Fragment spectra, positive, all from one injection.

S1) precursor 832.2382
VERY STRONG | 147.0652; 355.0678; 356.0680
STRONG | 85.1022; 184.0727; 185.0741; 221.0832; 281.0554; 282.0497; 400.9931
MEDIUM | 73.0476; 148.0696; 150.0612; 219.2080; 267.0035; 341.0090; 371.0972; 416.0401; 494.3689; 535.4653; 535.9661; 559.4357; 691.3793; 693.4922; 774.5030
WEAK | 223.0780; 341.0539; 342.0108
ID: Reads as siloxane background ion. This scan alone may not settle the call. (p = 0.93). Retention 830 s.

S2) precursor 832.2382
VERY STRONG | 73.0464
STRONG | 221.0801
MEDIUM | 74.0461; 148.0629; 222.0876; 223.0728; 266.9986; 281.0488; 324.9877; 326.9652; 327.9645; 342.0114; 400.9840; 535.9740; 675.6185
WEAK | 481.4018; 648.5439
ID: Reads as siloxane background ion. (p = 0.95). Retention 831 s.

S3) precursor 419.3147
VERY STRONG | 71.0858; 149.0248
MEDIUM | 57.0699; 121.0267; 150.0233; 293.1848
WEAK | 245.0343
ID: The ion is C26H43O4+. This scan alone may not settle the call. Retention 831 s.

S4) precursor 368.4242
VERY STRONG | 368.4238 [C25H54N+ precursor]
STRONG | 85.1010 [C6H13+]
WEAK | 87.0404; 355.0793
ID: Ion formula probably C25H54N+. (p = 0.83). Retention 831 s.

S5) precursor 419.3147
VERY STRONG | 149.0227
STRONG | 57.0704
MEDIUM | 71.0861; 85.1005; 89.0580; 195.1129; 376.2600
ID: Ranked ion formulas (unconfirmed): C26H43O4+ (score 0.67, explains 67%). Under C26H43O4+: fragments: 149.0227 C8H5O3+, 85.1005 C6H13+, 71.0861 C5H11+, 57.0704 C4H9+. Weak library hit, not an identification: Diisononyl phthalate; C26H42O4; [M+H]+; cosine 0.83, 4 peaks. Retention 832 s.

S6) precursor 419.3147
VERY STRONG | 149.0236 [C8H5O3+]
STRONG | 57.0699 [C4H9+]; 58.0722; 93.0314; 150.0278
MEDIUM | 65.0399; 67.0517; 71.0856 [C5H11+]; 74.0490; 121.0298
ID: Ion C26H43O4+, likely [M+H]+ of C26H42O4; structure open. Likely class: Benzene and substituted derivatives. This scan alone may not settle the call. (p = 0.93). Retention 833 s.
Candidates for C26H42O4 [M+H]+, with the chance of each: Diisononyl phthalate, CC(C)CCCCCCOC(=O)c1ccccc1C(=O)OCCCCCCC(C)C: 0.30; Bis(3,5,5-trimethylhexyl) phthalate, CC(CCOC(=O)c1ccccc1C(=O)OCCC(C)CC(C)(C)C)CC(C)(C)C: 0.06; Octyl decyl phthalate, CCCCCCCCCCOC(=O)c1ccccc1C(=O)OCCCCCCCC: 0.05; Dinonyl phthalate, CCCCCCCCCOC(=O)c1ccccc1C(=O)OCCCCCCCCC: 0.03; CC(C)CCCCCCCOC(=O)c1ccccc1C(=O)OCCCCCC(C)C: 0.03; not listed: 0.53

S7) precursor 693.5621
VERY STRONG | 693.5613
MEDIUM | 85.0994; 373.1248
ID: Ion formula probably C44H78KO3+. This ion alone may not settle the call. Retention 833 s.

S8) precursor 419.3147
VERY STRONG | 57.0691 [C4H9+]; 121.0274 [C7H5O2+]; 149.0216
STRONG | 71.0857 [C5H11+]; 145.0633
MEDIUM | 66.0399; 122.0615
ID: The ion is C26H43O4+. Likely class: Benzene and substituted derivatives. This scan alone may not settle the call. (p = 0.98). Retention 834 s.
Candidates for C26H42O4 [M+H]+, with the chance of each: Diisononyl phthalate, CC(C)CCCCCCOC(=O)c1ccccc1C(=O)OCCCCCCC(C)C: 0.12; Octyl decyl phthalate, CCCCCCCCCCOC(=O)c1ccccc1C(=O)OCCCCCCCC: 0.04; Dinonyl phthalate, CCCCCCCCCOC(=O)c1ccccc1C(=O)OCCCCCCCCC: 0.04; not listed: 0.80

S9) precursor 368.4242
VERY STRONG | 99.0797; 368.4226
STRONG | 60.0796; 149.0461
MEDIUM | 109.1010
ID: Ion formula probably C25H54N+. This scan alone may not settle the call. Retention 834 s.

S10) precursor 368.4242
VERY STRONG | 60.0810 [C3H10N+]
STRONG | 57.0704 [C4H9+]; 368.4222 [C25H54N+ precursor]
MEDIUM | 58.0672; 107.0860
ID: Ion formula probably C25H54N+. (p = 0.85). Retention 834 s.
Candidates for C25H54N [M]+, with the chance of each: docosyl(trimethyl)azanium, CCCCCCCCCCCCCCCCCCCCCC[N+](C)(C)C: 0.30; methyltrioctylammonium, CCCCCCCC[N+](C)(CCCCCCCC)CCCCCCCC: 0.13; docosan-5-yl(trimethyl)azanium, CCCCCCCCCCCCCCCCCC(CCCC)[N+](C)(C)C: 0.03; docosan-6-yl(trimethyl)azanium, CCCCCCCCCCCCCCCCC(CCCCC)[N+](C)(C)C: 0.03; not listed: 0.51

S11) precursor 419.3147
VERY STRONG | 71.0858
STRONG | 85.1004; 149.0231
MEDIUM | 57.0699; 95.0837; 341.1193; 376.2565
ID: Ranked ion formulas (unconfirmed): C26H43O4+ (score 0.78, explains 69%). Under C26H43O4+: peaks explained: 149.0231 C8H5O3+, 85.1004 C6H13+, 71.0858 C5H11+, 57.0699 C4H9+. Retention 835 s.

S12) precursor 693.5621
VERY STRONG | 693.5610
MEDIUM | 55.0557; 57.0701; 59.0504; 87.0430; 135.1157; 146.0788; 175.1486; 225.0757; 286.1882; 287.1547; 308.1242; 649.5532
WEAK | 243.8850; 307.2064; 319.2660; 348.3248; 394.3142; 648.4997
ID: Low-mass fragments fit 135.1157 C10H15+, 87.0430 C4H7O2+, 57.0701 C4H9+. Retention 835 s.

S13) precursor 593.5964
VERY STRONG | 309.3246 [C20H41N2+]; 327.3351 [C20H43N2O+]; 593.5937 [C38H77N2O2+ precursor]
STRONG | 310.3068; 311.3109
MEDIUM | 74.0968 [C4H12N+]; 310.3239; 326.2526; 328.3385; 551.5505 [C35H71N2O2+]
ID: Tentatively CCCCCCCCCCCCCCCCCC(=O)NCCNC(=O)CCCCCCCCCCCCCCCCC or a related isomer (C38H76N2O2, [M+H]+). (p = 0.64). Retention 836 s.
Candidates for C38H76N2O2 [M+H]+, with the chance of each: CCCCCCCCCCCCCCCCCC(=O)NCCNC(=O)CCCCCCCCCCCCCCCCC: 0.64; not listed: 0.36

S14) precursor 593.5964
VERY STRONG | 310.3095 [C20H40NO+]
STRONG | 311.3127
MEDIUM | 61.0762 [C2H9N2+]; 69.0696 [C5H9+]; 266.0442; 309.3267 [C20H41N2+]; 327.3572
WEAK | 95.0841; 133.0835
ID: Tentatively CCCCCCCCCCCCCCCCCC(=O)NCCNC(=O)CCCCCCCCCCCCCCCCC or a related isomer (C38H76N2O2, [M+H]+). Likely class: Fatty Acyls. This scan alone may not settle the call. (p = 0.61). Retention 836 s.
Candidates for C38H76N2O2 [M+H]+, with the chance of each: CCCCCCCCCCCCCCCCCC(=O)NCCNC(=O)CCCCCCCCCCCCCCCCC: 0.61; not listed: 0.39

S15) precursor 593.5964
VERY STRONG | 310.3107 [C20H40NO+]
STRONG | 311.3125
MEDIUM | 57.0706 [C4H9+]; 84.0868; 97.0760 [C5H9N2+]; 115.0550; 147.0802 [C10H11O+]; 282.2763; 309.3295; 548.5181
WEAK | 477.2279
ID: Tentatively CCCCCCCCCCCCCCCCCC(=O)NCCNC(=O)CCCCCCCCCCCCCCCCC or a related isomer (C38H76N2O2, [M+H]+). (p = 0.66). Retention 836 s.
Candidates for C38H76N2O2 [M+H]+, with the chance of each: CCCCCCCCCCCCCCCCCC(=O)NCCNC(=O)CCCCCCCCCCCCCCCCC: 0.66; not listed: 0.34

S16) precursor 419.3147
VERY STRONG | 149.0227 [C8H5O3+]
STRONG | 57.0707 [C4H9+]
MEDIUM | 52.9994; 58.0755; 71.0846 [C5H11+]; 85.0994; 95.0853 [C7H11+]; 150.0275; 171.1364; 182.0790; 302.1780; 348.2533
WEAK | 233.1116
ID: Tentatively Diisononyl phthalate, CC(C)CCCCCCOC(=O)c1ccccc1C(=O)OCCCCCCC(C)C or a related isomer (C26H42O4, [M+H]+). This scan alone may not settle the call. (p = 0.65). Retention 837 s.
Candidates for C26H42O4 [M+H]+, with the chance of each: Diisononyl phthalate, CC(C)CCCCCCOC(=O)c1ccccc1C(=O)OCCCCCCC(C)C: 0.34; Bis(3,5,5-trimethylhexyl) phthalate, CC(CCOC(=O)c1ccccc1C(=O)OCCC(C)CC(C)(C)C)CC(C)(C)C: 0.08; CC(C)CCCCCCCOC(=O)c1ccccc1C(=O)OCCCCCC(C)C: 0.06; Dinonyl phthalate, CCCCCCCCCOC(=O)c1ccccc1C(=O)OCCCCCCCCC: 0.03; bis(2,6-dimethylheptyl) benzene-1,2-dicarboxylate, CC(C)CCCC(C)COC(=O)c1ccccc1C(=O)OCC(C)CCCC(C)C: 0.03; not listed: 0.46

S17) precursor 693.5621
VERY STRONG | 693.5597 [C37H77N2O9+ precursor]
MEDIUM | 74.0957 [C4H12N+]; 81.0697 [C6H9+]; 97.1034; 109.1023; 234.1814
WEAK | 115.0740; 409.2953; 438.2701 [C20H40NO9+]; 441.4791 [C28H61N2O+]; 458.3786; 517.5668; 570.3156; 634.4605; 647.4028
ID: Tentatively the lipid HexCer 31:0;O3 (C37H73NO9, [M+NH4]+). (p = 0.51). Retention 838 s.

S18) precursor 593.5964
VERY STRONG | 310.3100 [C20H40NO+]; 327.3380 [C20H43N2O+]; 593.6003 [C38H77N2O2+ precursor]
STRONG | 309.3271 [C20H41N2+]; 328.3380
MEDIUM | 113.1311; 177.1117; 206.1293; 271.2013; 338.3414 [C22H44NO+]; 575.5778
WEAK | 311.3129
ID: [M+H]+ of C38H76N2O2; probably CCCCCCCCCCCCCCCCCC(=O)NCCNC(=O)CCCCCCCCCCCCCCCCC or a near isomer. (p = 0.72). Retention 838 s.
Candidates for C38H76N2O2 [M+H]+, with the chance of each: CCCCCCCCCCCCCCCCCC(=O)NCCNC(=O)CCCCCCCCCCCCCCCCC: 0.72; not listed: 0.28

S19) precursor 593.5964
VERY STRONG | 310.3104 [C20H40NO+]
STRONG | 311.3146
MEDIUM | 57.0345; 57.0688 [C4H9+]; 81.0687; 85.1001 [C6H13+]; 309.3233; 313.3165; 327.3346 [C20H43N2O+]
WEAK | 96.0788; 224.1277; 254.2486 [C16H32NO+]; 310.2669
ID: Ion C38H77N2O2+, likely [M+H]+ of C38H76N2O2; structure open. This scan alone may not settle the call. (p = 0.74). Retention 839 s.
Candidates for C38H76N2O2 [M+H]+, with the chance of each: CCCCCCCCCCCCCCCCCC(=O)NCCNC(=O)CCCCCCCCCCCCCCCCC: 0.31; CC(C)CCCCCCCCCCCCCCC(=O)NCCNC(=O)CCCCCCCCCCCCCCC(C)C: 0.04; not listed: 0.65

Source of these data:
Organism or sample type: Tunicata
MS platform: 6545 Q-TOF LC/MS
Preparation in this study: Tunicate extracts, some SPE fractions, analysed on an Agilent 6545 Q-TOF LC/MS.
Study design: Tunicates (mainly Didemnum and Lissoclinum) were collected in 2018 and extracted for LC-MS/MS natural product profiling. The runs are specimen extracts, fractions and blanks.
Sample: material: tunicate; method: Agilent 6545 Q-TOF LC/MS
Dataset: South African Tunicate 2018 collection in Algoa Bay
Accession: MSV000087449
